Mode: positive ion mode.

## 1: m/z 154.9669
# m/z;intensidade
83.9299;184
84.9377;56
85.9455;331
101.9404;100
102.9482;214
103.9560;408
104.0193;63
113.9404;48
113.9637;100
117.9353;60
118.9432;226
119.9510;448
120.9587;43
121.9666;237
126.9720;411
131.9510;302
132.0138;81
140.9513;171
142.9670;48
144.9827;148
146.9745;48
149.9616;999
Likely inorganic or metal-containing ion. RT 33 s.

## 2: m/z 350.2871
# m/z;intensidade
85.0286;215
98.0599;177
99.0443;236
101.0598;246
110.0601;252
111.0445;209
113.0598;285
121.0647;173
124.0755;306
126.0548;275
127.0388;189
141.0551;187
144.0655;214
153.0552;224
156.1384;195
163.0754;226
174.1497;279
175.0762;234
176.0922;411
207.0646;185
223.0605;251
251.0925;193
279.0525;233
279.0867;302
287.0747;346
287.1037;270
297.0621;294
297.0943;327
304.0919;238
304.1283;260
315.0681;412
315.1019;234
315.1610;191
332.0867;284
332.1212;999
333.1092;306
Small ions: 144.0655 C6H10NO3+, 141.0551 C7H9O3+, 127.0388 C6H7O3+, 126.0548 C6H8NO2+, 124.0755 C7H10NO+, 121.0647 C8H9O+, 113.0598 C6H9O2+, 111.0445 C6H7O2+, 110.0601 C6H8NO+, 101.0598 C5H9O2+, 99.0443 C5H7O2+, 98.0599 C5H8NO+, 85.0286 C4H5O2+. RT 56 s.

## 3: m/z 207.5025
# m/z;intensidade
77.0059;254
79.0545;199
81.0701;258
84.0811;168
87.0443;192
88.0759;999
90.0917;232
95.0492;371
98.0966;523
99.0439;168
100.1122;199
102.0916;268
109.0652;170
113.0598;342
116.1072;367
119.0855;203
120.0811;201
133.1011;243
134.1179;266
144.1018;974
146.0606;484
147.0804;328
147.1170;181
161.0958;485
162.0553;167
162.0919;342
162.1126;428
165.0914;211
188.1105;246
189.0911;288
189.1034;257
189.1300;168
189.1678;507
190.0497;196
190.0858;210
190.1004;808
Unknown. RT 70 s.

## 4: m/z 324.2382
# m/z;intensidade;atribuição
81.0702;45;C6H9+
96.0809;29;C6H10N+
98.0965;273;C6H12N+
99.0443;23;C5H7O2+
114.0912;58;C6H12NO+
116.1070;60;C6H14NO+
128.1437;33;C8H18N+ (C7H16O6 lost)
138.1280;91;C9H16N+ (C6H18O6 lost)
142.1227;30;C8H16NO+ (C7H18O5 lost)
154.0864;25;C8H12NO2+ (C7H22O4 lost)
156.1385;546;C9H18NO+ (C6H16O5 lost)
160.1332;69;C8H18NO2+ (C7H16O4 lost)
172.0970;38;C8H14NO3+ (C7H20O3 lost)
174.1490;333;C9H20NO2+ (C6H14O4 lost)
182.1346;53;
200.1453;145;
200.1648;63;
204.1596;44;C10H22NO3+ (C5H12O3 lost)
218.1752;305;C11H24NO3+ (C4H10O3 lost)
261.0868;24;
262.2021;197;C13H28NO4+ (C2H6O2 lost)
279.0976;28;
288.1978;83;
306.1084;48;
306.1477;44;
306.2071;59;
306.2306;46;
307.0926;51;
307.1280;65;
324.2381;999;C15H34NO6+ (precursor)
C15H34NO6+; most likely C15H33NO6 as [M+H]+. No structure assigned. RT 70 s.

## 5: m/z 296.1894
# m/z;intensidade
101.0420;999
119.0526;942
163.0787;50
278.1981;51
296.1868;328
Ranked ion formulas (unconfirmed): C13H30NO4S+, score 0.40. RT 83 s.

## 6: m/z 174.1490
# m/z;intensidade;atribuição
81.0700;24;C6H9+ (C3H11NO2 lost)
86.0966;35;C5H12N+ (C4H8O2 lost)
88.0758;44;C4H10NO+ (C5H10O lost)
93.0700;18;C7H9+ (C2H11NO2 lost)
96.0809;22;C6H10N+ (C3H10O2 lost)
97.0649;26;C6H9O+ (C3H11NO lost)
98.0965;284;C6H12N+ (C3H8O2 lost)
100.0758;18;C5H10NO+ (C4H10O lost)
100.1121;116;C6H14N+ (C3H6O2 lost)
101.0599;25;C5H9O2+ (C4H11N lost)
102.0917;12;C5H12NO+ (C4H8O lost)
111.0806;13;C7H11O+ (C2H9NO lost)
114.0551;18;
114.0914;62;C6H12NO+ (C3H8O lost)
114.1279;35;C7H16N+ (C2H4O2 lost)
116.1070;71;C6H14NO+ (C3H6O lost)
118.1227;211;C6H16NO+ (C3H4O lost)
128.1070;120;C7H14NO+ (C2H6O lost)
128.1432;13;C8H18N+ (CH2O2 lost)
138.1279;21;C9H16N+ (2 H2O lost)
139.0752;34;
142.0863;61;
156.1019;227;
156.1384;239;C9H18NO+ (H2O lost)
156.1744;45;
157.0858;14;
174.1492;999;C9H20NO2+ (precursor)
C9H20NO2+; most likely C9H19NO2 as [M+H]+. No structure assigned. RT 139 s.

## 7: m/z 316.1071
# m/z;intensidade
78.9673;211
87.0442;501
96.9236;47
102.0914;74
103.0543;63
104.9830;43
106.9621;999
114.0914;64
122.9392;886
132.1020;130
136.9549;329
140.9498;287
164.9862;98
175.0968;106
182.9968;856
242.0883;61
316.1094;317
Small ions: 132.1020 C6H14NO2+, 114.0914 C6H12NO+, 103.0543 C8H7+, 102.0914 C5H12NO+, 87.0442 C4H7O2+. RT 182 s.

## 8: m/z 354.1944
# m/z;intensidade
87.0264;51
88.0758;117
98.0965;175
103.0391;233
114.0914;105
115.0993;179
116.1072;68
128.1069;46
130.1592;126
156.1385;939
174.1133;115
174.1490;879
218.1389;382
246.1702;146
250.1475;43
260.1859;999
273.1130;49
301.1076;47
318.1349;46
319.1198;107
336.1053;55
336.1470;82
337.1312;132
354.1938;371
Ranked ion formulas (unconfirmed): C15H32NO6S+, score 0.58. Assuming C15H32NO6S+: main product ions: 260.1859 C13H26NO4+, 250.1475 C11H24NO3S+, 246.1702 C12H24NO4+, 218.1389 C10H20NO4+, 174.1490 C9H20NO2+, 174.1133 C8H16NO3+, 156.1385 C9H18NO+, 130.1592 C8H20N+, 128.1069 C7H14NO+, 116.1072 C6H14NO+, 114.0914 C6H12NO+, 103.0391 C4H7O3+, 98.0965 C6H12N+, 88.0758 C4H10NO+, 87.0264 C4H7S+. RT 206 s.

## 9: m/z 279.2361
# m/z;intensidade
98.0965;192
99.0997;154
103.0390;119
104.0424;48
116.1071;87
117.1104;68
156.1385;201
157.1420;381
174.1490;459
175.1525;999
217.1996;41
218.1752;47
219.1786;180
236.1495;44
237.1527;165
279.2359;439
Not annotated. RT 209 s.

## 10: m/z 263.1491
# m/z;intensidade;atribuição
83.0494;53;C5H7O+ (C7H16O5 lost)
85.0650;175;C5H9O+ (C7H14O5 lost)
87.0442;132;C4H7O2+ (C8H16O4 lost)
89.0599;318;C4H9O2+ (C8H14O4 lost)
113.0597;62;C6H9O2+ (C6H14O4 lost)
127.0755;999;C7H11O2+ (C5H12O4 lost)
129.0911;189;C7H13O2+ (C5H10O4 lost)
133.0861;307;C6H13O3+ (C6H10O3 lost)
157.0862;356;C8H13O3+ (C4H10O3 lost)
159.0919;75;
160.0759;301;
203.0817;548;
245.0923;133;
245.1289;89;
263.1461;340;C12H23O6+ (precursor)
C12H23O6+; most likely C12H22O6 as [M+H]+. No structure assigned. RT 224 s.

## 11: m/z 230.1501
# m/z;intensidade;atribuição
97.1012;81;C7H13+ (C3H7N3O3 lost)
107.0855;151;C8H11+ (C2H9N3O3 lost)
124.1121;97;C8H14N+ (C2H6N2O3 lost)
125.0961;136;C8H13O+ (C2H7N3O2 lost)
135.0804;124;C9H11O+ (CH9N3O2 lost)
142.1227;95;C8H16NO+ (C2H4N2O2 lost)
152.1070;134;C9H14NO+ (CH6N2O2 lost)
153.0910;167;C9H13O2+ (CH7N3O lost)
170.1176;999;C9H16NO2+ (CH4N2O lost)
230.1506;47;C10H20N3O3+ (precursor)
C10H20N3O3+; most likely C10H19N3O3 as [M+H]+. No structure assigned. RT 229 s.
Candidates for C10H19N3O3 [M+H]+, with the chance of each: NC(=O)CCCCCCCC(=O)NC(N)=O (in silico), p=0.19; not listed, p=0.81

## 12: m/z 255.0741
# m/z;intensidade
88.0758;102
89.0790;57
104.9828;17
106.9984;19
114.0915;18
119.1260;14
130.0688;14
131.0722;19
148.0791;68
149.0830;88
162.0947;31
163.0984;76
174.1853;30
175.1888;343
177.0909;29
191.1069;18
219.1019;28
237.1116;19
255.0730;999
Small ions: 163.0984 C8H11N4+, 114.0915 C6H12NO+, 88.0758 C4H10NO+. RT 234 s.

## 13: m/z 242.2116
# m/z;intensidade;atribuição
81.0702;41;C6H9+ (C8H19NO2 lost)
98.0965;92;C6H12N+ (C8H16O2 lost)
109.1013;999;C8H13+ (C6H15NO2 lost)
114.0914;46;C6H12NO+ (C8H16O lost)
116.1071;75;C6H14NO+ (C8H14O lost)
134.1177;410;C6H16NO2+ (C8H12 lost)
224.1278;50;
242.2117;662;C14H28NO2+ (precursor)
C14H28NO2+; most likely C14H27NO2 as [M+H]+. No structure assigned. RT 242 s.

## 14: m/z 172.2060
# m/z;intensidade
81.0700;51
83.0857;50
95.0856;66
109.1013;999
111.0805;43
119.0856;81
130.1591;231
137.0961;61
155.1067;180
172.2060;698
C11H26N+; most likely C11H25N as [M+H]+. No structure assigned. Some main peaks are unassigned, so the spectrum may be mixed. RT 252 s.

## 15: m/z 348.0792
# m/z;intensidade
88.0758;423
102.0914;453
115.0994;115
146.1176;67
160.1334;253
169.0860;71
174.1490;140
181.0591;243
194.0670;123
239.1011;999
Small ions: 169.0860 C9H13O3+, 146.1176 C7H16NO2+, 102.0914 C5H12NO+, 88.0758 C4H10NO+. RT 253 s.

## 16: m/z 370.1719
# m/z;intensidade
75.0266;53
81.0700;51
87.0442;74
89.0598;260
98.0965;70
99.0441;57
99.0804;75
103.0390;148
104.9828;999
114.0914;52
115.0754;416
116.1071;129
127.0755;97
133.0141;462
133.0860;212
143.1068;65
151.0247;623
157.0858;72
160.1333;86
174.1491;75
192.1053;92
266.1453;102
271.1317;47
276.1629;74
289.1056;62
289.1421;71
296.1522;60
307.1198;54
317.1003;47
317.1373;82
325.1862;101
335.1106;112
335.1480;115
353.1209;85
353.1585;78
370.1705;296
Small ions: 174.1491 C9H20NO2+, 160.1333 C8H18NO2+, 157.0858 C8H13O3+, 143.1068 C8H15O2+, 133.0860 C6H13O3+, 127.0755 C7H11O2+, 116.1071 C6H14NO+, 115.0754 C6H11O2+, 114.0914 C6H12NO+, 103.0390 C4H7O3+, 99.0804 C6H11O+, 99.0441 C5H7O2+, 98.0965 C6H12N+, 89.0598 C4H9O2+, 87.0442 C4H7O2+, 81.0700 C6H9+. Commonly read as 133.0860 (polyethylene glycol unit), 89.0598 (polyethylene glycol unit), though other structures fit. RT 262 s.

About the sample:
Source given for the study: environmental samples
MS platform: Q Exactive
Study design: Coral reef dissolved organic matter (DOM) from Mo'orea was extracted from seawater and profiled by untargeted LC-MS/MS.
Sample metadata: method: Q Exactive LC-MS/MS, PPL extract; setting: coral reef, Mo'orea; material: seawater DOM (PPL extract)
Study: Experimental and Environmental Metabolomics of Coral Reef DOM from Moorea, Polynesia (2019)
